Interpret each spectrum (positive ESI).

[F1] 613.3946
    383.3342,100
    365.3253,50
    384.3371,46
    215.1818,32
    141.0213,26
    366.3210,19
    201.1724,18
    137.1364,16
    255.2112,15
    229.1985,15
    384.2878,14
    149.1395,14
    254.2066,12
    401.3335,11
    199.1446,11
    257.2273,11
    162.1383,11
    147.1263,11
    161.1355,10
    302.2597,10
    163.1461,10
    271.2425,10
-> Composition C33H57O10+; not identified further. This scan alone may not settle the call. RT = 5.0 min

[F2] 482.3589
    184.0744,100
    104.1112,61
    482.3602,21 [C24H53NO6P+ (precursor)]
    339.2862,20
    125.0012,18 [C2H6O4P+]
    480.3418,7
    340.2887,5
    308.2910,4
    181.0334,4
    185.0755,4
    98.9880,3
    341.2979,3
    105.1097,2
    247.2467,2
-> Likely the lipid LPC O-16:0 (C24H52NO6P, [M+H]+). RT = 6.0 min

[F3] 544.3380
    184.0749,100
    146.9865,17
    142.9392,17
    339.2838,15
    485.2612,12
    483.2404,10
    104.1080,9 [C5H14NO+]
    149.1187,7 [C7H17O3+]
    125.0002,7 [C2H6O4P+]
    486.2729,4
    184.0153,4 [C7H7NO3P+]
    363.2854,4
    542.3256,4
    524.3348,4
    541.3720,4
    500.3042,4
    235.1406,4
    340.2724,4
    340.3057,4
    137.1300,4
    502.3181,4
    120.0826,4
-> Tentatively the lipid LPC 20:4 (C28H50NO7P, [M+H]+). RT = 6.0 min

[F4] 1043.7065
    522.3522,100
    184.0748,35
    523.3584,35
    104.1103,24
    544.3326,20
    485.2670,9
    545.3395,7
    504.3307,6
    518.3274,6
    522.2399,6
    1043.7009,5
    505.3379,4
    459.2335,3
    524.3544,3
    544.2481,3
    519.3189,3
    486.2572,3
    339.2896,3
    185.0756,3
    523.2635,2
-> Composition C52H105N2O14P2+; not identified further. Some main peaks are unassigned, so the spectrum may be mixed. RT = 6.1 min

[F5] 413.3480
    413.3458,100 [C22H45N4O3+ (precursor)]
    175.1217,80 [C11H15N2+]
    158.0947,69
    354.2983,48 [C21H40NO3+ loss of CH5N3]
    116.0741,41
    396.3137,29
    112.0901,19
    130.0977,10 [C5H12N3O+]
    176.1255,10
    184.0766,10 [C12H10NO+]
    256.2644,10 [C16H34NO+]
    119.0897,9
    159.0766,9 [C6H11N2O3+]
    353.3091,9
    175.0792,8
    120.0930,8
    159.1198,7
    222.1211,7
    393.2761,7
    397.3222,6
    133.1052,6
    240.0787,6
-> C22H45N4O3+; most likely C22H44N4O3 as [M+H]+. No structure assigned. Likely class: Carboxylic acids and derivatives. RT = 5.5 min.
Ranked candidates for C22H44N4O3 [M+H]+: C16:0 N-Acyl Arginine, CCCCCCCCCCCCCCCC(=O)NC(CCCN=C(N)N)C(=O)O (18%) | none of these (82%)

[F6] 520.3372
    184.0745,100
    459.2465,85
    104.1104,32
    460.2480,32
    313.2717,27 [C19H37O3+]
    146.9835,22 [C4H4O4P+]
    518.3264,8
    461.2558,7
    314.2759,7
    185.0804,5
    125.0010,5 [C2H6O4P+]
    520.3335,5
    337.2659,3
    415.2231,3
    502.3229,3
    416.2304,2
    258.1077,2
-> Tentatively the lipid LPC 18:2 (C26H50NO7P, [M+H]+). RT = 5.9 min

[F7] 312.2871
    294.2796,100 [C19H36NO+ loss of H2O]
    295.2805,35
    266.2829,25 [C18H36N+ loss of CH2O2]
    264.2633,17
    276.2670,13 [C19H34N+ loss of 2 H2O]
    149.0677,12
    121.1032,8
    254.1240,7
    151.1134,7 [C10H15O+]
    265.2519,6 [C18H33O+ loss of CH5NO]
    189.0115,6
    262.2488,6
    267.2831,6
    95.0840,6
    149.0238,5
    100.0525,5
    296.2640,5
    105.0331,5
    133.1087,5
    251.1217,5
    95.0659,5
    173.0897,5
-> C19H38NO2+; most likely C19H37NO2 as [M+H]+. No structure assigned. RT = 5.2 min

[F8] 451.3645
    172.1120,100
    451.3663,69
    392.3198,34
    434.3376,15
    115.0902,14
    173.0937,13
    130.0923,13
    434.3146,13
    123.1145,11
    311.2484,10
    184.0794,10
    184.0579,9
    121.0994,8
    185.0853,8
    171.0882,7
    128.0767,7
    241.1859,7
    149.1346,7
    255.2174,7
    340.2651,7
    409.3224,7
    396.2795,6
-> Neutral losses: NH3 to 434.3376. Ranked ion formulas (unconfirmed): C25H47N4O3+ 0.44. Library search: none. RT = 5.7 min

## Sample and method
Source given for the study: animalia
Acquired on: maXis
Preparation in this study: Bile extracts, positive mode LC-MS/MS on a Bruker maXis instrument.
Material: bile
Method: positive mode LC-MS/MS, maXis
Project: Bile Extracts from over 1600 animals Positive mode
